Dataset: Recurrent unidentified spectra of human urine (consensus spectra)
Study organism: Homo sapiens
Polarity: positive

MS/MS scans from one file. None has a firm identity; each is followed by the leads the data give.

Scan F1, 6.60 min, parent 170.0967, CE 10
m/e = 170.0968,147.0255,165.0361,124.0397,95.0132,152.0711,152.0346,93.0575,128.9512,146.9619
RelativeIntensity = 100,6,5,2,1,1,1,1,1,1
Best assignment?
Best ion formula, uncertain: C12H12N+. This spectrum alone may not be enough to confirm it.

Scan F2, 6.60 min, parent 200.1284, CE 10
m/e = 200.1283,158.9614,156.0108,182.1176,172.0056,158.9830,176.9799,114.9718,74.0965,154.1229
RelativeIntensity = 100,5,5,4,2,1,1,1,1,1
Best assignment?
Best ion formula, uncertain: C10H18NO3+.

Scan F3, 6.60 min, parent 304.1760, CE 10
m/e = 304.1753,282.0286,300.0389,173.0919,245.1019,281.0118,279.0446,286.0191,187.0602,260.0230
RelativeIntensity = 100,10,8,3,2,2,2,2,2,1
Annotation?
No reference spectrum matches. Formula: undetermined. Losses from the precursor: C3H9N to 245.1019.

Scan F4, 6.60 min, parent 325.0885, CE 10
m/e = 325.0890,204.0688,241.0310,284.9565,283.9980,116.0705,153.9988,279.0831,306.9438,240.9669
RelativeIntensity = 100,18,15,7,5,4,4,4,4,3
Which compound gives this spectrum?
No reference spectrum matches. Formula: undetermined. Losses from the precursor: CH2O2 to 279.0831. Fragments with one fitting formula: 116.0705 C5H10NO2+.

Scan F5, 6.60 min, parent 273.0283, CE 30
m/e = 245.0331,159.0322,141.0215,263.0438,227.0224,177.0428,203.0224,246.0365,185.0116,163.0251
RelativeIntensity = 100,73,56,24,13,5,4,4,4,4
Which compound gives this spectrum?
Likely calcium adduct ion: CaC9H13O7+. Confidence 0.59.

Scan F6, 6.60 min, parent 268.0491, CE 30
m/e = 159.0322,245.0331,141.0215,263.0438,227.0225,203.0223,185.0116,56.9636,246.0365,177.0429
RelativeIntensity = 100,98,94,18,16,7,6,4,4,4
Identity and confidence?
Likely metal adduct ion. Confidence 0.76.

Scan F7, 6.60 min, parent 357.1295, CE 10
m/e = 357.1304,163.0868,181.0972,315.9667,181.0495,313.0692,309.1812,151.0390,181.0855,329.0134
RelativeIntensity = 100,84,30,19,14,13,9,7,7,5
assignment = precursor,C9H11N2O+,C9H13N2O2+,-,C9H9O4+,-,-,C8H7O3+,C10H13O3+,-
What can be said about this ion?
C15H21N2O8+; most likely C15H20N2O8 as [M+H]+. No structure assigned. A better scan would help confirm this. Confidence 0.77.

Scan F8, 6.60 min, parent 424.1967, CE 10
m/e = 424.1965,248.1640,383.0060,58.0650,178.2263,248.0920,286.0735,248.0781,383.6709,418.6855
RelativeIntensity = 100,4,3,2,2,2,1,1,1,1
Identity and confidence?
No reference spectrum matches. Formula: undetermined. Losses from the precursor: C6H8O6 to 248.1640. Fragments with one fitting formula: 58.0650 C3H8N+.

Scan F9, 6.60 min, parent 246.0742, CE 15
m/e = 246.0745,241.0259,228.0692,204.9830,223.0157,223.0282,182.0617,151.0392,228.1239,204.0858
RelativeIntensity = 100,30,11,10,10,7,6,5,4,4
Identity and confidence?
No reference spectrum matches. Formula: undetermined.

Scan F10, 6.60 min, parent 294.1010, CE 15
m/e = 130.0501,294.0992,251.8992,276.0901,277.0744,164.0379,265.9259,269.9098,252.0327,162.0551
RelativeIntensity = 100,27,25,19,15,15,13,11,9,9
assignment = C5H8NO3+,precursor,-,C11H18NO5S+,C11H17O6S+,C5H10NO3S+,-,-,-,C9H8NO2+
Which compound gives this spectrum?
C11H20NO6S+; most likely C11H19NO6S as [M+H]+. No structure assigned. Class: Carboxylic acids and derivatives. Confidence 0.85.

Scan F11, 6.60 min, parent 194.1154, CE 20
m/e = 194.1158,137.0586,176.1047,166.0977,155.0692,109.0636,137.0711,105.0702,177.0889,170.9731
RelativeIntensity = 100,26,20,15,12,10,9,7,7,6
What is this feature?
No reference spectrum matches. Formula: undetermined. Losses from the precursor: NH3 to 177.0889, H2O to 176.1047. Fragments with one fitting formula: 166.0977 C8H12N3O+, 137.0711 C7H9N2O+.

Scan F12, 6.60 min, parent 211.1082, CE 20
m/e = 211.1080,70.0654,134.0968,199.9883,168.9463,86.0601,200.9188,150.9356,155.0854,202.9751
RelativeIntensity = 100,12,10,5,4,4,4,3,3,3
assignment = precursor,C4H8N+,C9H12N+,-,-,C4H8NO+,-,-,-,-
Identity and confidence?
C10H15N2O3+; most likely C10H14N2O3 as [M+H]+. No structure assigned. A better scan would help confirm this. Confidence 0.72.
Possible structures for C10H14N2O3 [M+H]+ (probability): Cyclic-Pro-hyp, O=C1C2CC(O)CN2C(=O)C2CCCN12, p=15%; Pelopurin A, O=C1C2CCCN2C(=O)C2(O)CCCN12, p=3%; something else, p=82%

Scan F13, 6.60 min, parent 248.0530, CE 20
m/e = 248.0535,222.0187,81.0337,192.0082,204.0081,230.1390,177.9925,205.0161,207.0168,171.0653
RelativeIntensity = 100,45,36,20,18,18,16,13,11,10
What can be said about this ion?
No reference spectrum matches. Formula: undetermined. Fragments with one fitting formula: 171.0653 C8H11O4+, 81.0337 C5H5O+.

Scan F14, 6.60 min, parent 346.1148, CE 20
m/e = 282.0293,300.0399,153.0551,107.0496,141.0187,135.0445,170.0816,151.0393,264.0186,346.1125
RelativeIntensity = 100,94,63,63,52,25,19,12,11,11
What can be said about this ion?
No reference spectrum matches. Formula: undetermined. Losses from the precursor: C6H8O6 to 170.0816. Fragments with one fitting formula: 170.0816 C8H12NO3+, 153.0551 C8H9O3+, 141.0187 C6H5O4+, 107.0496 C7H7O+.

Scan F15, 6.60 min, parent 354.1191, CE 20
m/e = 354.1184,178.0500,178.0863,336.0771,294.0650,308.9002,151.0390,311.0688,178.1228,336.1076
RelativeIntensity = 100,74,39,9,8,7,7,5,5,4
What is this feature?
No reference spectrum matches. Candidate ion formulas, none certain: C16H20NO8+, score 0.90. Under C16H20NO8+: main product ions: 336.1076 C16H18NO7+, 178.1228 C11H16NO+, 178.0863 C10H12NO2+, 178.0500 C9H8NO3+, 151.0390 C8H7O3+. Losses from the precursor: C6H8O6 to 178.0863.

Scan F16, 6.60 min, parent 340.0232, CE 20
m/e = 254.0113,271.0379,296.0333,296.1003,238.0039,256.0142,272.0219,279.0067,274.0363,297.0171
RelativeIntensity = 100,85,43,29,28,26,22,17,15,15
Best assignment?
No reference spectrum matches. Formula: undetermined. Losses from the precursor: HNCO to 297.0171, CO2 to 296.0333.

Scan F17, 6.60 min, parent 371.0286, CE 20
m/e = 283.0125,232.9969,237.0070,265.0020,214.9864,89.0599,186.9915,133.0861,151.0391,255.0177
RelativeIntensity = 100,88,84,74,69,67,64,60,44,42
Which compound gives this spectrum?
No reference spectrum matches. Candidate ion formulas, none certain: C11H15O12S+, score 0.52. Under C11H15O12S+: assigned ions: 283.0125 C8H11O9S+, 265.0020 C8H9O8S+, 255.0177 C7H11O8S+, 237.0070 C7H9O7S+, 232.9969 C4H9O9S+, 214.9864 C4H7O8S+, 186.9915 C3H7O7S+, 151.0391 C8H7O3+, 89.0599 C4H9O2+.

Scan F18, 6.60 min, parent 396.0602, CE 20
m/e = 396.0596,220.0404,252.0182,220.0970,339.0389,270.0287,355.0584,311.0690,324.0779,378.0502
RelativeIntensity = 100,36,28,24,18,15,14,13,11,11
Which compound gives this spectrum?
Likely metal adduct ion. A better scan would help confirm this. Confidence 0.74.

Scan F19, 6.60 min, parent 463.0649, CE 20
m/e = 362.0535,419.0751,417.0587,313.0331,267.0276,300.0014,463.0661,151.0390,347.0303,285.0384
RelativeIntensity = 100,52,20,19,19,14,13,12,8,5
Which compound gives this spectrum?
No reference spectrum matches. Formula: undetermined. Losses from the precursor: CO2 to 419.0751, CH2O2 to 417.0587.

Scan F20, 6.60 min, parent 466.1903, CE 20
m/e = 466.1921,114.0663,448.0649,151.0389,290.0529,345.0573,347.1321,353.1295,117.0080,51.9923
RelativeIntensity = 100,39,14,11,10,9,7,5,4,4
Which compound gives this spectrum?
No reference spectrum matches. Formula: undetermined. Fragments with one fitting formula: 151.0389 C8H7O3+, 114.0663 C4H8N3O+.

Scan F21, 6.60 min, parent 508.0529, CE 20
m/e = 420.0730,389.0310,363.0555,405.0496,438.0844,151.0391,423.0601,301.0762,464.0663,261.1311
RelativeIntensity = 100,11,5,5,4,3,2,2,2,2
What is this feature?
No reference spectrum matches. Candidate ion formulas, none certain: C19H19NNaO12S+, score 0.17.

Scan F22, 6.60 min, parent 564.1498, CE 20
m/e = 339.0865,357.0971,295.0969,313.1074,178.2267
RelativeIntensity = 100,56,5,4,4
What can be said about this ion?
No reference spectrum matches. Candidate ion formulas, none certain: C29H26NO11+, score 0.19.

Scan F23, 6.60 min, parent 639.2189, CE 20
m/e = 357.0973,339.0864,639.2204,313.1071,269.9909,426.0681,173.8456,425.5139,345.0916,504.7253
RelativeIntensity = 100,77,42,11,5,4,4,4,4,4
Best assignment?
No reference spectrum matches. Candidate ion formulas, none certain: C32H35N2O12+, score 0.31.

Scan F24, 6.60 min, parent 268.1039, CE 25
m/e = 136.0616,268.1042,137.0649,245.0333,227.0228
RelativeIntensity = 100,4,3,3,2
assignment = C5H6N5+,precursor,-,-,-
Best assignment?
Tentatively Adenosine, Nc1ncnc2c1ncn2C1OC(CO)C(O)C1O or a related isomer (C10H13N5O4, [M+H]+). Confidence 0.52.
Possible structures for C10H13N5O4 [M+H]+ (probability): Adenosine, Nc1ncnc2c1ncn2C1OC(CO)C(O)C1O, p=28%; something else, p=72%

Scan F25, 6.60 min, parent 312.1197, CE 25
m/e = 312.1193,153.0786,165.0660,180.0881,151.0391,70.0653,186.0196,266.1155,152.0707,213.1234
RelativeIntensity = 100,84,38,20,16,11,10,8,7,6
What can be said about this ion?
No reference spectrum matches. Candidate ion formulas, none certain: C13H18N3O6+, score 0.76. Top candidate: [M+H]+ of C13H17N3O6. Under C13H18N3O6+: assigned ions: 213.1234 C10H17N2O3+, 165.0660 C8H9N2O2+, 152.0707 C8H10NO2+, 151.0391 C8H7O3+, 70.0653 C4H8N+.

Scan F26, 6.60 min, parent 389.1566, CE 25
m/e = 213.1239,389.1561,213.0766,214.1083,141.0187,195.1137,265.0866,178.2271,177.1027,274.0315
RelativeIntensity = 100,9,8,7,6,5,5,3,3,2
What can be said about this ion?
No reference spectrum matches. Candidate ion formulas, none certain: C16H25N2O9+, score 0.22. Losses from the precursor: C6H8O6 to 213.1239. Fragments with one fitting formula: 141.0187 C6H5O4+.

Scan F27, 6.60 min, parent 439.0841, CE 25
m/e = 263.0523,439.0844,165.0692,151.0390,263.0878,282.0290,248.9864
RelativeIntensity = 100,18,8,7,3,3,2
assignment = C11H12NaO6+,precursor,C13H9+,C8H7O3+,-,-,-
What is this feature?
Best ion formula, uncertain: C17H20NaO12+. A better scan would help confirm this. Confidence 0.85.

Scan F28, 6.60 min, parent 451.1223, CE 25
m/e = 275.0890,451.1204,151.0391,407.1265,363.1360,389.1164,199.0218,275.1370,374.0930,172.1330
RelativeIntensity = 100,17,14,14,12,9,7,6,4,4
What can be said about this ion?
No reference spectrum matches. Formula: undetermined. Losses from the precursor: C6H8O6 to 275.0890.

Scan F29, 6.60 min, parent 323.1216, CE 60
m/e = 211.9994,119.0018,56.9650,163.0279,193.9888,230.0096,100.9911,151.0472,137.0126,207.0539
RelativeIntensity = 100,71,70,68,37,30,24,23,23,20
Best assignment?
Likely calcium adduct ion: CaC7H24N4O6Na+. Confidence 0.52.

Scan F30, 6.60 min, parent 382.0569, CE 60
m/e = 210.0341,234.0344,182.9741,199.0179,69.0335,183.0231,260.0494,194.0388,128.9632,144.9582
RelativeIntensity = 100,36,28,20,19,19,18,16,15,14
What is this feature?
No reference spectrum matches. Formula: undetermined. Fragments with one fitting formula: 69.0335 C4H5O+.

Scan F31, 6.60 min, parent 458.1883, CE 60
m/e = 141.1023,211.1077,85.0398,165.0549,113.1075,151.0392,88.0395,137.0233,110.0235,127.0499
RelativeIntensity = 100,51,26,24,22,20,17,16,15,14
assignment = C7H13N2O+,C10H15N2O3+,C3H5N2O+,C9H9O3+,C6H13N2+,C8H7O3+,C3H6NO2+,C7H5O3+,C5H4NO2+,C5H7N2O2+
Which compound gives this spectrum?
C18H28N5O9+; most likely C18H27N5O9 as [M+H]+. No structure assigned. Class: Polypeptides. A better scan would help confirm this. Confidence 0.91.

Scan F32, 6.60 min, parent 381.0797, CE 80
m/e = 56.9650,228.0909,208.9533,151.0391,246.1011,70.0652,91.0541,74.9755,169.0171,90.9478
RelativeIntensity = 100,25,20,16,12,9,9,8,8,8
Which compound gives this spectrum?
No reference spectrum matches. Formula: undetermined. Fragments with one fitting formula: 91.0541 C7H7+, 70.0652 C4H8N+.

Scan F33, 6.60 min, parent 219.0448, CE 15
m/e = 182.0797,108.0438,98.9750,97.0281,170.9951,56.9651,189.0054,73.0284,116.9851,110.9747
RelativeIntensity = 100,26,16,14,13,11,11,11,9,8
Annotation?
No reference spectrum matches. Formula: undetermined. Fragments with one fitting formula: 97.0281 C5H5O2+, 73.0284 C3H5O2+.

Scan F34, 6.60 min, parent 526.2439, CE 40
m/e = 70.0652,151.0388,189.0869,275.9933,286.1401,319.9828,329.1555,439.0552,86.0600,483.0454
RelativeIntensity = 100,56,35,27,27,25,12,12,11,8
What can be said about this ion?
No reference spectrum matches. Formula: undetermined. Fragments with one fitting formula: 151.0388 C8H7O3+, 86.0600 C4H8NO+, 70.0652 C4H8N+.
